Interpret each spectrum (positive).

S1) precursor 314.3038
# Large (>30%)
296.2925 [C19H38NO+]
# Medium (5-30%)
91.0570; 97.0961; 207.0546; 230.1449; 266.2843 [C18H36N+]; 285.1144; 297.2986; 305.1343; 314.3038 [C19H40NO2+ precursor]
What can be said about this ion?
Composition C19H40NO2+; not identified further. This scan alone may not settle the call. RT = 5.7 min

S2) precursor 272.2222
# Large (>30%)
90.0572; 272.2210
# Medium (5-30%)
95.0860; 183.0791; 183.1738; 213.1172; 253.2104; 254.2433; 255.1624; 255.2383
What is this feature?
Composition C15H30NO3+; not identified further. This scan alone may not settle the call. Some main peaks are unassigned, so the spectrum may be mixed. RT = 5.8 min

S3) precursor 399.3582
# Large (>30%)
296.2950 [C19H38NO+]
# Medium (5-30%)
297.2986; 399.3563 [C23H47N2O3+ precursor]
# Small (<5%)
298.3064
Identity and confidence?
Likely pendecamaine, CCCCCCCCCCCCCCCC(=O)NCCC[N+](C)(C)CC(=O)[O-] or a close isomer (C23H46N2O3, [M+H]+). Likely class: Carboxylic acids and derivatives. RT = 5.9 min.
Structure candidates for C23H46N2O3 [M+H]+, most likely first: 0.80 pendecamaine, CCCCCCCCCCCCCCCC(=O)NCCC[N+](C)(C)CC(=O)[O-] | 0.20 other

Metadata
Species: Homo sapiens
Instrument: maXis
Preparation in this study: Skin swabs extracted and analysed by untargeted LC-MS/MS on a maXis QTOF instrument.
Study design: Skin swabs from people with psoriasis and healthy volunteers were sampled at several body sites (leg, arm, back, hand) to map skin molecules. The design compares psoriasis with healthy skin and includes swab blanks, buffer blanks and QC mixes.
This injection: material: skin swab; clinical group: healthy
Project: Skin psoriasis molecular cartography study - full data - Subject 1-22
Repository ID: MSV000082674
